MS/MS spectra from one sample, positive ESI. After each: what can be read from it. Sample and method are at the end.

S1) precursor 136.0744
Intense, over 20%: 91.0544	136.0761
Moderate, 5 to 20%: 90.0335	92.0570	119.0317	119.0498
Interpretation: Best ion formula, uncertain: C8H10NO+. A better scan would help confirm this. Elutes at 85 s.
Annotated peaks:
- 90.0335 = C6H4N+ (loss of C2H6O)
- 91.0544 = C7H7+ (loss of CH3NO)
- 119.0498 = C8H7O+ (loss of NH3)
- 136.0761 = C8H10NO+ precursor

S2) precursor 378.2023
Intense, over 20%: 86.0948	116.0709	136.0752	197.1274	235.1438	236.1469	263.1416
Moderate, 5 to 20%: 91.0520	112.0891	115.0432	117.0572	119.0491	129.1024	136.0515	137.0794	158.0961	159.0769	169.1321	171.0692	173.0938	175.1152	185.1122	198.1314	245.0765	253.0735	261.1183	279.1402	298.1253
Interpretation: Best ion formula, uncertain: C19H28N3O5+. Likely class: Carboxylic acids and derivatives. Elutes at 80 s.
Chance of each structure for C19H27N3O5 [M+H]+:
- Val-Tyr-Pro, CC(C)C(N)C(=O)NC(Cc1ccc(O)cc1)C(=O)N1CCCC1C(=O)O: 0.21
- Tyr-Val-Pro, CC(C)C(NC(=O)C(N)Cc1ccc(O)cc1)C(=O)N1CCCC1C(=O)O: 0.14
- other: 0.65
Annotated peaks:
- 116.0709 = C5H10NO2+
- 119.0491 = C8H7O+
- 129.1024 = C6H13N2O+
- 136.0752 = C8H10NO+
- 158.0961 = C11H12N+
- 159.0769 = C6H11N2O3+
- 169.1321 = C9H17N2O+
- 173.0938 = C10H11N3+•
- 197.1274 = C10H17N2O2+ (loss of C9H11NO3)
- 235.1438 = C13H19N2O2+ (loss of C6H9NO3)
- 263.1416 = C17H17N3+•

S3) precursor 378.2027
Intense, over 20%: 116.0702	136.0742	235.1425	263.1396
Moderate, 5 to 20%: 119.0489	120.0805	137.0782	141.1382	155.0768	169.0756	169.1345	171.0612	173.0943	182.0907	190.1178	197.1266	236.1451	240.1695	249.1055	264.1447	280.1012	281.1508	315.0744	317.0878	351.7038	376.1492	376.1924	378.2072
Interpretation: Tentatively Tyr-Val-Pro, CC(C)C(NC(=O)C(N)Cc1ccc(O)cc1)C(=O)N1CCCC1C(=O)O or a related isomer (C19H27N3O5, [M+H]+). Elutes at 84 s.
Chance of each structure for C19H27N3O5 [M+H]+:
- Tyr-Val-Pro, CC(C)C(NC(=O)C(N)Cc1ccc(O)cc1)C(=O)N1CCCC1C(=O)O: 0.64
- Val-Tyr-Pro, CC(C)C(N)C(=O)NC(Cc1ccc(O)cc1)C(=O)N1CCCC1C(=O)O: 0.06
- other: 0.30
Annotated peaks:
- 116.0702 = C5H10NO2+
- 119.0489 = C8H7O+
- 120.0805 = C8H10N+
- 136.0742 = C8H10NO+
- 141.1382 = C8H17N2+
- 169.0756 = C11H9N2+
- 182.0907 = C8H12N3O2+ (loss of C11H16O3)
- 190.1178 = C7H16N3O3+ (loss of C12H12O2)
- 197.1266 = C10H17N2O2+ (loss of C9H11NO3)
- 235.1425 = C13H19N2O2+ (loss of C6H9NO3)
- 240.1695 = C12H22N3O2+ (loss of C7H6O3)
- 263.1396 = C14H19N2O3+ (loss of C5H9NO2)

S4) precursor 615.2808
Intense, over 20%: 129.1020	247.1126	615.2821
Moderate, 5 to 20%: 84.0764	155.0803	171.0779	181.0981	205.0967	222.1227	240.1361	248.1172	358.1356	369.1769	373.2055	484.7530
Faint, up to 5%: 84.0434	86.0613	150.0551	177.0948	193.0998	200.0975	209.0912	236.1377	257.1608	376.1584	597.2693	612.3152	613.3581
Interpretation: Ion C26H43N6O9S+, likely [M+H]+ of C26H42N6O9S; structure open. A better scan would help confirm this. Elutes at 87 s.
Annotated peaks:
- 84.0434 = C4H6NO+
- 129.1020 = C6H13N2O+
- 150.0551 = C8H8NO2+
- 155.0803 = C7H11N2O2+
- 177.0948 = C8H17O2S+
- 205.0967 = C11H13N2O2+
- 209.0912 = C10H13N2O3+
- 222.1227 = C11H16N3O2+
- 236.1377 = C12H18N3O2+
- 257.1608 = C11H21N4O3+
- 597.2693 = C26H41N6O8S+ (loss of H2O)
- 615.2821 = C26H43N6O9S+ precursor

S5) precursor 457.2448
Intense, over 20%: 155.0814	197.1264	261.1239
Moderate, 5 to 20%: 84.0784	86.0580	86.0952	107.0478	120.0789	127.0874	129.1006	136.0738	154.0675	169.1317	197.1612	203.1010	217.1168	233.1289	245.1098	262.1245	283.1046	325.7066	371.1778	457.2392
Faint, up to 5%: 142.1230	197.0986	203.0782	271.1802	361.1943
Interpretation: Ion C24H33N4O5+, likely [M+H]+ of C24H32N4O5; structure open. A better scan would help confirm this. Elutes at 85 s.
Chance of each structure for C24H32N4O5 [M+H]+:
- Mabetailiamide, CC(C)C1NC(=O)C2CCCN2C(=O)C(Cc2ccc(O)cc2)NC(=O)C2CCCN2C1=O: 0.44
- other: 0.56
Annotated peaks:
- 86.0952 = C5H12N+
- 127.0874 = C6H11N2O+
- 142.1230 = C8H16NO+
- 155.0814 = C7H11N2O2+
- 197.1264 = C10H17N2O2+
- 203.1010 = C8H15N2O4+
- 217.1168 = C9H17N2O4+
- 233.1289 = C13H17N2O2+
- 261.1239 = C14H17N2O3+ (loss of C10H16N2O2)
- 271.1802 = C17H23N2O+ (loss of C7H10N2O4)
- 283.1046 = C11H15N4O5+ (loss of C13H18)
- 457.2392 = C24H33N4O5+ precursor

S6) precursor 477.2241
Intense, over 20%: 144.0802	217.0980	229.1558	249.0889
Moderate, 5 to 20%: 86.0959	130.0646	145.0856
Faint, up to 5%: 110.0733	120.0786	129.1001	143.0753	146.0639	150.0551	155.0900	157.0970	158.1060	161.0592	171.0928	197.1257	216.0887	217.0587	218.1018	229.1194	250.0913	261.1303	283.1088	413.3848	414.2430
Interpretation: Fragments with one fitting formula: 144.0802 C10H10N+, 130.0646 C9H8N+, 86.0959 C5H12N+. Elutes at 81 s.

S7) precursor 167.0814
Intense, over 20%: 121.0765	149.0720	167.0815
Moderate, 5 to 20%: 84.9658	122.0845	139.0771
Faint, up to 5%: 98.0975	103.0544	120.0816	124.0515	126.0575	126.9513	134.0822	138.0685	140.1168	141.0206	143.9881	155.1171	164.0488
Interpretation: Composition C8H11N2O2+; not identified further. A better scan would help confirm this. Elutes at 80 s.

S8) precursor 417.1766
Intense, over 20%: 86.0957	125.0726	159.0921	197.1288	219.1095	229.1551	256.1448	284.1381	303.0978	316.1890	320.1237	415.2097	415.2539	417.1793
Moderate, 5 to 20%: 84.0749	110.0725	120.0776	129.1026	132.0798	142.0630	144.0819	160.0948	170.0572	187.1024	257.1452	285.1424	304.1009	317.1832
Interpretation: Tentatively O=C(O)CC(NC(=O)C(Cc1c[nH]c2ccccc12)NC(=O)C1CCCN1)C(=O)O or a related isomer (C20H24N4O6, [M+H]+). Elutes at 90 s.
Chance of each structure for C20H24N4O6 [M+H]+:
- O=C(O)CC(NC(=O)C(Cc1c[nH]c2ccccc12)NC(=O)C1CCCN1)C(=O)O: 0.63
- other: 0.37
Annotated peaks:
- 86.0957 = C5H12N+
- 129.1026 = C6H13N2O+
- 132.0798 = C9H10N+
- 159.0921 = C10H11N2+
- 197.1288 = C10H17N2O2+
- 256.1448 = C15H18N3O+ (loss of C5H7NO5)
- 284.1381 = C16H18N3O2+ (loss of C4H7NO4)
- 303.0978 = C15H15N2O5+ (loss of C5H10N2O)
- 316.1890 = C17H24N4O2+•
- 317.1832 = C18H25N2O3+ (loss of C2N2O3)
- 320.1237 = C15H18N3O5+ (loss of C5H7NO)
- 417.1793 = C20H25N4O6+ precursor

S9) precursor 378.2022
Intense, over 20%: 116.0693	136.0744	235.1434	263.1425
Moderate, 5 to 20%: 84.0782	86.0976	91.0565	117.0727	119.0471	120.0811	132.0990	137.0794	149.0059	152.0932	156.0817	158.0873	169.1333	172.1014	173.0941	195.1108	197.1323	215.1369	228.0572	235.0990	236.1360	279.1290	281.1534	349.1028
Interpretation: Tentatively Tyr-Val-Pro, CC(C)C(NC(=O)C(N)Cc1ccc(O)cc1)C(=O)N1CCCC1C(=O)O or a related isomer (C19H27N3O5, [M+H]+). Likely class: Carboxylic acids and derivatives. Elutes at 83 s.
Chance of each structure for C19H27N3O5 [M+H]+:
- Tyr-Val-Pro, CC(C)C(NC(=O)C(N)Cc1ccc(O)cc1)C(=O)N1CCCC1C(=O)O: 0.65
- Val-Tyr-Pro, CC(C)C(N)C(=O)NC(Cc1ccc(O)cc1)C(=O)N1CCCC1C(=O)O: 0.06
- other: 0.29
Annotated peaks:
- 116.0693 = C5H10NO2+
- 120.0811 = C8H10N+
- 136.0744 = C8H10NO+
- 152.0932 = C8H12N2O+•
- 169.1333 = C9H17N2O+
- 173.0941 = C10H11N3+•
- 195.1108 = C10H15N2O2+ (loss of C9H13NO3)
- 197.1323 = C15H17+ (loss of C4H11N3O5)
- 215.1369 = C10H19N2O3+ (loss of C9H9NO2)
- 235.1434 = C13H19N2O2+ (loss of C6H9NO3)
- 263.1425 = C17H17N3+•

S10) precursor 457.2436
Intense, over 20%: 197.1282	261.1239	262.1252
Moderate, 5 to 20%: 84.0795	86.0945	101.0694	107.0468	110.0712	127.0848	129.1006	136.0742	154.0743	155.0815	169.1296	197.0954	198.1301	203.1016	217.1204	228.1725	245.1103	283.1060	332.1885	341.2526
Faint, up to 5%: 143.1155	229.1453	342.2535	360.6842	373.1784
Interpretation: Tentatively Mabetailiamide, CC(C)C1NC(=O)C2CCCN2C(=O)C(Cc2ccc(O)cc2)NC(=O)C2CCCN2C1=O or a related isomer (C24H32N4O5, [M+H]+). Likely class: Carboxylic acids and derivatives. Elutes at 89 s.
Chance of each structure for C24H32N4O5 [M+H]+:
- Mabetailiamide, CC(C)C1NC(=O)C2CCCN2C(=O)C(Cc2ccc(O)cc2)NC(=O)C2CCCN2C1=O: 0.51
- other: 0.49
Annotated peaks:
- 84.0795 = C5H10N+
- 110.0712 = C5H8N3+
- 155.0815 = C7H11N2O2+
- 197.0954 = C14H13O+
- 197.1282 = C10H17N2O2+
- 203.1016 = C8H15N2O4+
- 228.1725 = C16H22N+
- 229.1453 = C13H17N4+
- 261.1239 = C14H17N2O3+ (loss of C10H16N2O2)
- 283.1060 = C16H15N2O3+ (loss of C8H18N2O2)
- 342.2535 = C21H32N3O+ (loss of C3HNO4)

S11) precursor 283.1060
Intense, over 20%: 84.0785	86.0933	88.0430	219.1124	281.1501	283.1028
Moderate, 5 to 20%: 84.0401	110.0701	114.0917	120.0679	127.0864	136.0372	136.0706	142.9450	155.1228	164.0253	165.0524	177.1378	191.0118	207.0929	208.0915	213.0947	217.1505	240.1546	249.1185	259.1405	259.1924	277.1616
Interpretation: Composition C14H16N2NaO3+; not identified further. This ion alone may not settle the call. Elutes at 79 s.

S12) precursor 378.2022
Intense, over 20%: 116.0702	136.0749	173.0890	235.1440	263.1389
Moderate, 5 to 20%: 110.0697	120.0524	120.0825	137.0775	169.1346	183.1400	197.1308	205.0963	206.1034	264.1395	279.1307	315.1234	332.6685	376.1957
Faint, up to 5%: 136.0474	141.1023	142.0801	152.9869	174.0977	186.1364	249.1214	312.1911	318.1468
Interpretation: Tentatively Tyr-Val-Pro, CC(C)C(NC(=O)C(N)Cc1ccc(O)cc1)C(=O)N1CCCC1C(=O)O or a related isomer (C19H27N3O5, [M+H]+). Elutes at 82 s.
Chance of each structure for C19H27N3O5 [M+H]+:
- Tyr-Val-Pro, CC(C)C(NC(=O)C(N)Cc1ccc(O)cc1)C(=O)N1CCCC1C(=O)O: 0.64
- Val-Tyr-Pro, CC(C)C(N)C(=O)NC(Cc1ccc(O)cc1)C(=O)N1CCCC1C(=O)O: 0.06
- other: 0.30
Annotated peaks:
- 116.0702 = C5H10NO2+
- 136.0749 = C8H10NO+
- 141.1023 = C7H13N2O+
- 197.1308 = C15H17+ (loss of C4H11N3O5)
- 205.0963 = C11H13N2O2+ (loss of C8H15NO3)
- 235.1440 = C13H19N2O2+ (loss of C6H9NO3)
- 249.1214 = C13H17N2O3+ (loss of C6H11NO2)
- 263.1389 = C14H19N2O3+ (loss of C5H9NO2)
- 312.1911 = C15H26N3O4+ (loss of C4H2O)

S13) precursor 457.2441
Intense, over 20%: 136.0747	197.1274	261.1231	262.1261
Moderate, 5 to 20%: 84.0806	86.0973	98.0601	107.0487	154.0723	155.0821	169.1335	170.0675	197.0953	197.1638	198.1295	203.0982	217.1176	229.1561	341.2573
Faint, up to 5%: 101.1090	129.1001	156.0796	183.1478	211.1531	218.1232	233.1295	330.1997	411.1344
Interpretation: Tentatively Mabetailiamide, CC(C)C1NC(=O)C2CCCN2C(=O)C(Cc2ccc(O)cc2)NC(=O)C2CCCN2C1=O or a related isomer (C24H32N4O5, [M+H]+). Elutes at 89 s.
Chance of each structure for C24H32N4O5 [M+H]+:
- Mabetailiamide, CC(C)C1NC(=O)C2CCCN2C(=O)C(Cc2ccc(O)cc2)NC(=O)C2CCCN2C1=O: 0.56
- other: 0.44
Annotated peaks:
- 84.0806 = C5H10N+
- 86.0973 = C5H12N+
- 98.0601 = C5H8NO+
- 107.0487 = C7H7O+
- 136.0747 = C8H10NO+
- 154.0723 = C7H10N2O2+•
- 155.0821 = C7H11N2O2+
- 156.0796 = C11H10N+
- 169.1335 = C9H17N2O+
- 183.1478 = C10H19N2O+
- 197.0953 = C14H13O+
- 197.1274 = C10H17N2O2+
- 197.1638 = C11H21N2O+
- 217.1176 = C9H17N2O4+
- 229.1561 = C14H19N3+•
- 233.1295 = C13H17N2O2+
- 261.1231 = C14H17N2O3+ (loss of C10H16N2O2)
- 330.1997 = C15H28N3O5+ (loss of C9H5N)
- 341.2573 = C22H33N2O+ (loss of C2N2O4)

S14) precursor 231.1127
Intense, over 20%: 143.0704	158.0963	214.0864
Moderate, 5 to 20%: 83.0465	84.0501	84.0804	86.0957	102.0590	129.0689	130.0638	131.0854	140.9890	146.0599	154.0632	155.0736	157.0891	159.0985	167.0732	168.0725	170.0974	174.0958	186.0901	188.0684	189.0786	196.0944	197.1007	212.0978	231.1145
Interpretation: Ion C13H15N2O2+, likely [M+H]+ of C13H14N2O2; structure open. Elutes at 90 s.
Chance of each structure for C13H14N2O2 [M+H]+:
- Tetrahydroharman-3-carboxylic acid, CC1NC(C(=O)O)Cc2c1[nH]c1ccccc21: 0.14
- other: 0.86
Annotated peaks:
- 84.0804 = C5H10N+ (loss of C8H5NO2)
- 129.0689 = C10H9+ (loss of C3H6N2O2)
- 130.0638 = C9H8N+ (loss of C4H7NO2)
- 131.0854 = C10H11+ (loss of C3H4N2O2)
- 146.0599 = C9H8NO+ (loss of C4H7NO)
- 157.0891 = C11H11N+•
- 158.0963 = C11H12N+ (loss of C2H3NO2)
- 186.0901 = C12H12NO+ (loss of CH3NO)
- 214.0864 = C13H12NO2+ (loss of NH3)
- 231.1145 = C13H15N2O2+ precursor

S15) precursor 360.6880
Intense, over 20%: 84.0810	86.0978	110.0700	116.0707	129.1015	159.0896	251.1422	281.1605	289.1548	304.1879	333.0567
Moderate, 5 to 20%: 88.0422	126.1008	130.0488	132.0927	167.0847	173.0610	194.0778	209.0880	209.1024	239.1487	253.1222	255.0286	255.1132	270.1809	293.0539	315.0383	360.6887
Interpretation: Fragments with one fitting formula: 116.0707 C5H10NO2+, 84.0810 C5H10N+. Elutes at 82 s.

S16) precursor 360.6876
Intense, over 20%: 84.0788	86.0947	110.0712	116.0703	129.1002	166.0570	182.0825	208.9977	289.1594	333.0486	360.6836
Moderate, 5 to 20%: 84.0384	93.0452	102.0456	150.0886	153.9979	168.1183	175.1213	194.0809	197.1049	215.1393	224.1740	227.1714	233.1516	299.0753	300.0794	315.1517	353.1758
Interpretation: Fragments with one fitting formula: 116.0703 C5H10NO2+. Elutes at 82 s.

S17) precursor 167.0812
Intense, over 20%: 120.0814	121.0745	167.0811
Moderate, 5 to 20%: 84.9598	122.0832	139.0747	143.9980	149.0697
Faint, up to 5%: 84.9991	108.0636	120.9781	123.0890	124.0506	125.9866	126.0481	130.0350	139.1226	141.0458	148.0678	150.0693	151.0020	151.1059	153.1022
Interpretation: Composition C8H11N2O2+; not identified further. A better scan would help confirm this. Elutes at 78 s.

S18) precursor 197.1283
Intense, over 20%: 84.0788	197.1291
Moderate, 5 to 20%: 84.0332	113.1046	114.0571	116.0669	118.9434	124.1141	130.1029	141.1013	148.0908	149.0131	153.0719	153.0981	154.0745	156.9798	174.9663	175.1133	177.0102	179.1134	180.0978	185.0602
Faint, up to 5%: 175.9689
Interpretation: Best ion formula, uncertain: C10H17N2O2+. Possibly formed in the source. Elutes at 77 s.

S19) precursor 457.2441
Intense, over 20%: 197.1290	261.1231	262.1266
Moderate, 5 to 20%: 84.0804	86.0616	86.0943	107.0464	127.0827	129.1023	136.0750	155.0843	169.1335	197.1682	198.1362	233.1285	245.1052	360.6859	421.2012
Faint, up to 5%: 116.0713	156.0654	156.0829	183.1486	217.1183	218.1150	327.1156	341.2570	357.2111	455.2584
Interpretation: Tentatively Mabetailiamide, CC(C)C1NC(=O)C2CCCN2C(=O)C(Cc2ccc(O)cc2)NC(=O)C2CCCN2C1=O or a related isomer (C24H32N4O5, [M+H]+). Likely class: Carboxylic acids and derivatives. Elutes at 87 s.
Chance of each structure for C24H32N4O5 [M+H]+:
- Mabetailiamide, CC(C)C1NC(=O)C2CCCN2C(=O)C(Cc2ccc(O)cc2)NC(=O)C2CCCN2C1=O: 0.51
- other: 0.49
Annotated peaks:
- 84.0804 = C5H10N+
- 129.1023 = C6H13N2O+
- 136.0750 = C8H10NO+
- 155.0843 = C12H11+
- 169.1335 = C9H17N2O+
- 183.1486 = C10H19N2O+
- 197.1290 = C10H17N2O2+
- 217.1183 = C9H17N2O4+
- 233.1285 = C13H17N2O2+
- 245.1052 = C17H13N2+
- 261.1231 = C14H17N2O3+ (loss of C10H16N2O2)

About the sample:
Study organism: Homo sapiens
MS platform: maXis
Study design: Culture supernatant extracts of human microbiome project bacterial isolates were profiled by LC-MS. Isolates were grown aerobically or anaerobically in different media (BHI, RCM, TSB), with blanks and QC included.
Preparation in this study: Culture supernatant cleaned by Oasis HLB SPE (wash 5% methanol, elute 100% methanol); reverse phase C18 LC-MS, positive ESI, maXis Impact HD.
Extract: SPE, 100% methanol elution
Medium: reinforced clostridial medium
Setting: aerobic
Method: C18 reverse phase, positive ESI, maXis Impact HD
Material: culture supernatant
Data set: HMP cultures full set
